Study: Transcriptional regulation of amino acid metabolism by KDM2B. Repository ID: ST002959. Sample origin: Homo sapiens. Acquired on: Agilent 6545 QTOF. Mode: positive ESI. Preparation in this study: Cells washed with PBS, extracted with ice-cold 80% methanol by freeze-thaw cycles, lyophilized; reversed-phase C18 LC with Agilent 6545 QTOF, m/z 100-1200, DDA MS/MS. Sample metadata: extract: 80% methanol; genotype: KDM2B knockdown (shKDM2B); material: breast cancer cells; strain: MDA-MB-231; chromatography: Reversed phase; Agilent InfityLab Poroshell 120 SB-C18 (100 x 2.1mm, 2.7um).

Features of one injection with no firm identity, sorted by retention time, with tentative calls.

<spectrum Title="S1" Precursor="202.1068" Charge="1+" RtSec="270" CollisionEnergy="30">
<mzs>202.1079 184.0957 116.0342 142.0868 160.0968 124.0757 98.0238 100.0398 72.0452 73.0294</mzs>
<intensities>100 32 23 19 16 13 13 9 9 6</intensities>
<label>"C9H16NO4+ (precursor)" "" "C4H6NO3+ (C5H10O lost)" "C7H12NO2+ (C2H4O2 lost)" "C7H14NO3+ (C2H2O lost)" "C7H10NO+ (C2H6O3 lost)" "C4H4NO2+ (C5H12O2 lost)" "C4H6NO2+ (C5H10O2 lost)" "C3H6NO+ (C6H10O3 lost)" "C3H5O2+ (C6H11NO2 lost)"</label>
</spectrum>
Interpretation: The ion is C9H16NO4+. Likely class: Organooxygen compounds.

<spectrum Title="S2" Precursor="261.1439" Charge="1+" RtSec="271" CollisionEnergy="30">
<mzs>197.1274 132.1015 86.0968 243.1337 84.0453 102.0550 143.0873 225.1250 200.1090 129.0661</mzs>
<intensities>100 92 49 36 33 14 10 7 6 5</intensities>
<label>"" "C6H14NO2+ (C5H7NO3 lost)" "C5H12N+ (C6H9NO5 lost)" "C11H19N2O4+ (H2O lost)" "C4H6NO+ (C7H15NO4 lost)" "C4H8NO2+ (C7H13NO3 lost)" "" "C11H17N2O3+ (2 H2O lost)" "" "C5H9N2O2+ (C6H12O3 lost)"</label>
</spectrum>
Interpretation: The ion is C11H21N2O5+. Another ion of the same compound would help confirm this.

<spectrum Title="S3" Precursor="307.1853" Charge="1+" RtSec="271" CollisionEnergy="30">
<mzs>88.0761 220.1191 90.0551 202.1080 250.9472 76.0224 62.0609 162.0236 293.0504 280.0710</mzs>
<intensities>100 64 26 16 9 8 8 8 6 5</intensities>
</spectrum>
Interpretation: Ranked ion formulas (unconfirmed): C13H27N2O6+, score 0.74. If right, neutral C13H26N2O6, [M+H]+. If C13H27N2O6+: fragment formulas: 220.1191 C9H18NO5+, 202.1080 C9H16NO4+, 90.0551 C3H8NO2+, 88.0761 C4H10NO+, 62.0609 C2H8NO+. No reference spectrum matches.

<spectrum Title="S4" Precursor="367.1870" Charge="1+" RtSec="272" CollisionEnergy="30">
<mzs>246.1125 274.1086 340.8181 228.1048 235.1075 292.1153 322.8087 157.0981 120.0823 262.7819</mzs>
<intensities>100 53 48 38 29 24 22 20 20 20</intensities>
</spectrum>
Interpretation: Small ions: 157.0981 C7H13N2O2+. No confident formula. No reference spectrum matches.

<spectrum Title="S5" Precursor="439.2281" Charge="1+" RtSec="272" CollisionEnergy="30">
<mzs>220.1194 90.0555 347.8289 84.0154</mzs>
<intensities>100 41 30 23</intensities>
<label>"C9H18NO5+" "C3H8NO2+" "" ""</label>
</spectrum>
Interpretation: The ion is C18H35N2O10+. This scan alone may not settle the call.

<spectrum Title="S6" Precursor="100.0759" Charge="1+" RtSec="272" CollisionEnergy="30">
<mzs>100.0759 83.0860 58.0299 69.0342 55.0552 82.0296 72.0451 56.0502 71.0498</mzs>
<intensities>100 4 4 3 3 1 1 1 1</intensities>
<label>"C5H10NO+ (precursor)" "" "C2H4NO+ (C3H6 lost)" "C4H5O+ (CH5N lost)" "C4H7+ (CH3NO lost)" "" "C3H6NO+ (C2H4 lost)" "C3H6N+ (C2H4O lost)" "C4H7O+ (CH3N lost)"</label>
</spectrum>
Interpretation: Best ion formula, uncertain: C5H10NO+.

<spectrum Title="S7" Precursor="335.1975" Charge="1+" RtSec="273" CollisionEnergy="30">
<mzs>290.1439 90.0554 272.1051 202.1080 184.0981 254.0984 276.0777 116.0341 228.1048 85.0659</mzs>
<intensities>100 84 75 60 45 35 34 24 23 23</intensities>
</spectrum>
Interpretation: Small ions: 116.0341 C4H6NO3+, 90.0554 C3H8NO2+. No confident formula. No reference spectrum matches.

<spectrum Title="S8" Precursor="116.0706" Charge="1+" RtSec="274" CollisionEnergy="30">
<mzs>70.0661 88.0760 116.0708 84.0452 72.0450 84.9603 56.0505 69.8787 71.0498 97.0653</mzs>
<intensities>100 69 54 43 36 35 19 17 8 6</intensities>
<label>"C4H8N+ (CH2O2 lost)" "C4H10NO+ (CO lost)" "C5H10NO2+ (precursor)" "C4H6NO+ (CH4O lost)" "C3H6NO+ (C2H4O lost)" "" "C3H6N+ (C2H4O2 lost)" "" "C4H7O+ (CH3NO lost)" ""</label>
</spectrum>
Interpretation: Ion C5H10NO2+, likely [M+H]+ of C5H9NO2; structure open.

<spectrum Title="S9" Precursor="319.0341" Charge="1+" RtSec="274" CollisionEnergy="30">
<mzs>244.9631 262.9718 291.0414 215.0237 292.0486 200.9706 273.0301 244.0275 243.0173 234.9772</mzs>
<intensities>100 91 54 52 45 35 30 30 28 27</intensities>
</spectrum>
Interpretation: Probably not a sample metabolite as such: iron adduct ion, FeC11H16N2O4Na+.

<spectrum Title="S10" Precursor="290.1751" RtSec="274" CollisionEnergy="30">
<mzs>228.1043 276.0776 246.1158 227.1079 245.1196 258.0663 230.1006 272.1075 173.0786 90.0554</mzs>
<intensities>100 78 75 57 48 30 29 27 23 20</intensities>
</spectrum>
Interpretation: Mass differences fit C2H7N to 245.1196. Small ions: 90.0554 C3H8NO2+. No confident formula. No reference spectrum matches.

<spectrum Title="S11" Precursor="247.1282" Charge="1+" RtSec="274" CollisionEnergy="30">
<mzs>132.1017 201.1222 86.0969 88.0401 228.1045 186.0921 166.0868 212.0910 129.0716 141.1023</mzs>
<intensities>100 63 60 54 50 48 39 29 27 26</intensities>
<label>"C6H14NO2+ (C4H5NO3 lost)" "" "C5H12N+ (C5H7NO5 lost)" "C3H6NO2+ (C7H13NO3 lost)" "" "" "C9H12NO2+ (CH7NO3 lost)" "" "" "C7H13N2O+ (C3H6O4 lost)"</label>
</spectrum>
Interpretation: [M+H]+ of C10H18N2O5; a weak lead is aspartylleucine, CC(C)CC(NC(=O)C(N)CC(=O)O)C(=O)O or something close to it. Likely class: Carboxylic acids and derivatives. This scan alone may not settle the call.
Candidates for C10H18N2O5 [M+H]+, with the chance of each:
aspartylleucine, CC(C)CC(NC(=O)C(N)CC(=O)O)C(=O)O, p=61%
Asp-Ile, CCC(C)C(NC(=O)C(N)CC(=O)O)C(=O)O, p=7%
something else, p=32%

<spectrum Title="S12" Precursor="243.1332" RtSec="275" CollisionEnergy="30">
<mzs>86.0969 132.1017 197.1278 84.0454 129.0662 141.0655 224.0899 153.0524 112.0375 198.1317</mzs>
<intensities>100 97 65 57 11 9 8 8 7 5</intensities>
<label>"C5H12N+ (C6H7NO4 lost)" "C6H14NO2+ (C5H5NO2 lost)" "" "C4H6NO+ (C7H13NO3 lost)" "C5H9N2O2+ (C6H10O2 lost)" "C6H9N2O2+ (C5H10O2 lost)" "" "" "" ""</label>
</spectrum>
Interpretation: Ion C11H19N2O4+, likely [M+H]+ of C11H18N2O4; structure open. Likely class: Carboxylic acids and derivatives.
Candidates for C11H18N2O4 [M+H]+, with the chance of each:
3-(5-butan-2-yl-3,6-dioxopiperazin-2-yl)propanoic acid, CCC(C)C1NC(=O)C(CCC(=O)O)NC1=O, p=4%
PyroglutamylIsoleucine, CCC(C)C(NC(=O)C1CCC(=O)N1)C(=O)O, p=4%
Pyroglutamylleucine, CC(C)CC(NC(=O)C1CCC(=O)N1)C(=O)O, p=4%
something else, p=88%

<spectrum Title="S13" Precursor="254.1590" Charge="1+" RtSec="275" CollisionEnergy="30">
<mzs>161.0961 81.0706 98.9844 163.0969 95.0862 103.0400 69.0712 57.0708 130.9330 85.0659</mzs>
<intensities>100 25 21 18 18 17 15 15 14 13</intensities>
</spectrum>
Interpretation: Mass differences fit C3H9NO2 to 163.0969. Small ions: 163.0969 C7H15O4+, 95.0862 C7H11+, 81.0706 C6H9+. No confident formula. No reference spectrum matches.

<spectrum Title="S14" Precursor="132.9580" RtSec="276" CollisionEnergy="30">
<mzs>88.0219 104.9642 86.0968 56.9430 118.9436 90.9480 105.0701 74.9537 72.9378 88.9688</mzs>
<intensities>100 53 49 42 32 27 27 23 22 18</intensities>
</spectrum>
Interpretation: Likely inorganic or metal-containing ion. The spectrum may be mixed.

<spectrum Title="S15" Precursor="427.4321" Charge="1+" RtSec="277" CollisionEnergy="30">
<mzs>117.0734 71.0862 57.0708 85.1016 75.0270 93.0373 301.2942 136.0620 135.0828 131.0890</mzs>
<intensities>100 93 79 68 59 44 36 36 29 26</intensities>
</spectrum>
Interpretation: Small ions: 136.0620 C5H6N5+, 85.1016 C6H13+, 71.0862 C5H11+. No confident formula. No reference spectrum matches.
